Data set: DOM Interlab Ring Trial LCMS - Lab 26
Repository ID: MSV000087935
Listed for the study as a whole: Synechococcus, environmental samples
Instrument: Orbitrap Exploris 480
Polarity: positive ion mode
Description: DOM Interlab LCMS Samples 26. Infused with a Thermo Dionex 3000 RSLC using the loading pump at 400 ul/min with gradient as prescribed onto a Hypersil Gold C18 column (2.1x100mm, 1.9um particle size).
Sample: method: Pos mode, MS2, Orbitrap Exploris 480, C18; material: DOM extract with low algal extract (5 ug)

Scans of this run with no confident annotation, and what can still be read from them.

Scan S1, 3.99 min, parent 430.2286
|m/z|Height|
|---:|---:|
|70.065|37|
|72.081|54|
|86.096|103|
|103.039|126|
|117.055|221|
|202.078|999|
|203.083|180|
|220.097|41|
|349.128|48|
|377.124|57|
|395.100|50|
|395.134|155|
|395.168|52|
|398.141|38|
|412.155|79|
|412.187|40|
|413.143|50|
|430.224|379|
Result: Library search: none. No formula scored well. Small ions: 117.055 C5H9O3+, 103.039 C4H7O3+, 86.096 C5H12N+, 72.081 C4H10N+.

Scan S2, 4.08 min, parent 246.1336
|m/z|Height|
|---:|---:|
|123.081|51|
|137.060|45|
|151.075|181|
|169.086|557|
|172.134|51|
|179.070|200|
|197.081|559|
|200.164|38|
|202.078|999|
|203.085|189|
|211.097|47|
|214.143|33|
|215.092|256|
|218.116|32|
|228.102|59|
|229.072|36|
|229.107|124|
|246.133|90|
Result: Likely formula C11H16O5 ([M+NH4]+, ion C11H20NO5+). Confidence 0.89.
Peak formulas, by exact mass: m/z 137.060 C8H9O2+ | m/z 151.075 C9H11O2+ (loss of C2H9NO3) | m/z 169.086 C9H13O3+ (loss of C2H7NO2) | m/z 172.134 C9H18NO2+ (loss of C2H2O3) | m/z 179.070 C10H11O3+ (loss of CH9NO2) | m/z 197.081 C10H13O4+ (loss of CH7NO) | m/z 211.097 C11H15O4+ (loss of H2O + NH3) | m/z 215.092 C10H15O5+ (loss of CH5N) | m/z 229.107 C11H17O5+ (loss of NH3) | m/z 246.133 C11H20NO5+ (precursor)

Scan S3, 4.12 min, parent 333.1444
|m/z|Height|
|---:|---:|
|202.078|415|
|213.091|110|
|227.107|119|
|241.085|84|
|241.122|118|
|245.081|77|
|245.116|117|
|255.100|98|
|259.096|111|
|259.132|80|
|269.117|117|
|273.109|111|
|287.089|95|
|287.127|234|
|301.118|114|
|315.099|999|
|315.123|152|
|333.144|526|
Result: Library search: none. No formula scored well. Mass differences fit CH4O to 301.118.

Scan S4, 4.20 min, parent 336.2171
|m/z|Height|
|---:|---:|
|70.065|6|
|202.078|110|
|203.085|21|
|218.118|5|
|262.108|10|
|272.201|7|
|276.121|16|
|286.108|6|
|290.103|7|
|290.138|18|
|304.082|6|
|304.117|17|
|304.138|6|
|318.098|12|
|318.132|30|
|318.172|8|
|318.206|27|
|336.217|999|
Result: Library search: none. Ranked ion formulas (unconfirmed): C19H30NO4+ (18% of fragment height). Mass differences fit H2O to 318.206. Small ions: 70.065 C4H8N+.

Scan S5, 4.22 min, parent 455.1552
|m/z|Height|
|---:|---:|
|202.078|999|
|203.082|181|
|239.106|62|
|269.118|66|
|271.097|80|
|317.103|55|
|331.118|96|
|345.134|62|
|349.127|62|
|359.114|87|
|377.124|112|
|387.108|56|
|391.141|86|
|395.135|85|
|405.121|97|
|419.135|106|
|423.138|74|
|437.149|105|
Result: Tentative composition C21H27O11+. A better scan would help confirm this. Confidence 0.80.
Peak formulas, by exact mass: m/z 239.106 C16H15O2+ | m/z 269.118 C17H17O3+ | m/z 271.097 C16H15O4+ | m/z 317.103 C17H17O6+ | m/z 331.118 C18H19O6+ | m/z 345.134 C19H21O6+ | m/z 387.108 C20H19O8+ (loss of CH8O3)

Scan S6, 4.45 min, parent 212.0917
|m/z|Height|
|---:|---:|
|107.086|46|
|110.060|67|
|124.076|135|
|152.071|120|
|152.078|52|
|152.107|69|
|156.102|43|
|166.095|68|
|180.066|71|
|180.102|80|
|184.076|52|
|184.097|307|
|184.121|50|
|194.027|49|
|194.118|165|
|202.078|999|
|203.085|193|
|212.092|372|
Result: Tentative composition C10H14NO4+. The call may need more than this one scan.

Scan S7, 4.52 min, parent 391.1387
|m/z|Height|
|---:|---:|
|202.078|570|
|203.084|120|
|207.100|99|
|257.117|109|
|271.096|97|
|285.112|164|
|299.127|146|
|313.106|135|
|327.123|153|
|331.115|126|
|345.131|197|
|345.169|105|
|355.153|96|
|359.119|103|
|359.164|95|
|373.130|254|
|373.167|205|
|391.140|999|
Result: Tentative composition C20H23O8+. May be an in-source fragment. Confidence 0.84.
Peak formulas, by exact mass: m/z 257.117 C16H17O3+ | m/z 271.096 C16H15O4+ | m/z 285.112 C17H17O4+ | m/z 327.123 C19H19O5+ (loss of CH2O2 + H2O) | m/z 391.140 C20H23O8+ (precursor)

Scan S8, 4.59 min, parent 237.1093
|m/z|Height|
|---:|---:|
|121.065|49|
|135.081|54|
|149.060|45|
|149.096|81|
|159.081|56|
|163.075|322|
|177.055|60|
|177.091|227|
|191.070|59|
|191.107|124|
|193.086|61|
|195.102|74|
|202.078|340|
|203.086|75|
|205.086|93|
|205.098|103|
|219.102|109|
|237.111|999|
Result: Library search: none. No formula scored well.
